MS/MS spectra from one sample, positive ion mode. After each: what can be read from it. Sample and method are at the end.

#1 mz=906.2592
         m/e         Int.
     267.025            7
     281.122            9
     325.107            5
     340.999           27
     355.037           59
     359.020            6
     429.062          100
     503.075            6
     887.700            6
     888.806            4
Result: Reads as siloxane background ion. A better scan would help confirm this. It comes off at 1449 s.

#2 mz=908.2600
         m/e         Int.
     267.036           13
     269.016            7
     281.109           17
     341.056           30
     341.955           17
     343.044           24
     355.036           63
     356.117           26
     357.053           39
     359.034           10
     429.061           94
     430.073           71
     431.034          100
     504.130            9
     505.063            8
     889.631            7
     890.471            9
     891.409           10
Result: Reads as siloxane background ion. A better scan would help confirm this. It comes off at 1449 s.

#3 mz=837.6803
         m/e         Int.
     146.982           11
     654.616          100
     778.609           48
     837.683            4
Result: Likely the lipid SM 42:1;O2 (C47H95N2O6P, [M+Na]+). It comes off at 1451 s.
Peak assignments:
- 146.982: C2H5NaO4P+
- 778.609: C44H86NNaO6P+ loss of C3H9N
- 837.683: C47H95N2NaO6P+ (precursor)

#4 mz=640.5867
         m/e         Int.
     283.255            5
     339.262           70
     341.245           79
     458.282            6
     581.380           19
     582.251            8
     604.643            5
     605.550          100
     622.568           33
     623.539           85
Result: Best ion formula, uncertain: C39H78NO5+. It comes off at 1455 s.

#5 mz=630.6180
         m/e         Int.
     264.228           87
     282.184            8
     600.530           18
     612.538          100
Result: Best ion formula, uncertain: C42H80NO2+. A better scan would help confirm this. Much of the strong signal is not assigned to this ion. It comes off at 1462 s.

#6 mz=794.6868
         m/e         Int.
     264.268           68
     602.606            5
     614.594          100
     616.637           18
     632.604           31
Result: Composition C48H92NO7+; not identified further. A better scan would help confirm this. It comes off at 1464 s.

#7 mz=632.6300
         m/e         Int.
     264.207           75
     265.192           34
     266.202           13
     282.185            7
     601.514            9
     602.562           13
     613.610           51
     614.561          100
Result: Composition C42H82NO2+; not identified further. A better scan would help confirm this. Much of the strong signal is not assigned to this ion. It comes off at 1465 s.

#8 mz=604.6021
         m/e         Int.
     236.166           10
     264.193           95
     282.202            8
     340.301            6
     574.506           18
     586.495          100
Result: Composition C40H78NO2+; not identified further. A better scan would help confirm this. Much of the strong signal is not assigned to this ion. It comes off at 1466 s.

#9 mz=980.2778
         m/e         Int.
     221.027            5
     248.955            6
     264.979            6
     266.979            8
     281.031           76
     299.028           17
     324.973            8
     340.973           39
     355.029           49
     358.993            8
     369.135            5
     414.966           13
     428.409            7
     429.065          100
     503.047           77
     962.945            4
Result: Reads as siloxane background ion. A better scan would help confirm this. It comes off at 1471 s.

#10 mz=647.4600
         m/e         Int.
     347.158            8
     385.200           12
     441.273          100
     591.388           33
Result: Best ion formula, uncertain: C42H64O3P+. A better scan would help confirm this. Much of the strong signal is not assigned to this ion. It comes off at 1473 s.

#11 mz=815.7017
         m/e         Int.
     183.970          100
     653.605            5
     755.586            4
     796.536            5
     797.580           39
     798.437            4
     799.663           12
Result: Best ion formula, uncertain: C47H96N2O6P+. A better scan would help confirm this. Much of the strong signal is not assigned to this ion. It comes off at 1479 s.

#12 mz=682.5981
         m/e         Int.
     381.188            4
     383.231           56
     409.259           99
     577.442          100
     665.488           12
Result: Composition C41H80NO6+; not identified further. A better scan would help confirm this. Much of the strong signal is not assigned to this ion. It comes off at 1484 s.

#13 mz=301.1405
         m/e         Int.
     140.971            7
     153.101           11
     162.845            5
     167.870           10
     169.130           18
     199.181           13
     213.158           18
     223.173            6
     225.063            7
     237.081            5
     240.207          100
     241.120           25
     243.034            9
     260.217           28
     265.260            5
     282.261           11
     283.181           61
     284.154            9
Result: Composition C16H22NaO4+; not identified further. This ion alone may not settle the call. Much of the strong signal is not assigned to this ion. It comes off at 1489 s.

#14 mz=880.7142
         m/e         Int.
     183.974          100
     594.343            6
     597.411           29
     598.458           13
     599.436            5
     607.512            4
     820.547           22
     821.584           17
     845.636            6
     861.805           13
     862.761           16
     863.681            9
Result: Best ion formula, uncertain: C52H99NO7P+. A better scan would help confirm this. It comes off at 1491 s.

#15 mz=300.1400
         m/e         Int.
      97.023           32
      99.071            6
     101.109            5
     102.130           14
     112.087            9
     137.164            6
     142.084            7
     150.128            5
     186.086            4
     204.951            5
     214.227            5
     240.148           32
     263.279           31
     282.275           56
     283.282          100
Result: Small ions: 150.128 C10H16N+. It comes off at 1493 s.

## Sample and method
Instrument: LTQ Velos ETD
Method: LC-MS/MS lipidomics, positive mode
Run type: pooled QC
Title: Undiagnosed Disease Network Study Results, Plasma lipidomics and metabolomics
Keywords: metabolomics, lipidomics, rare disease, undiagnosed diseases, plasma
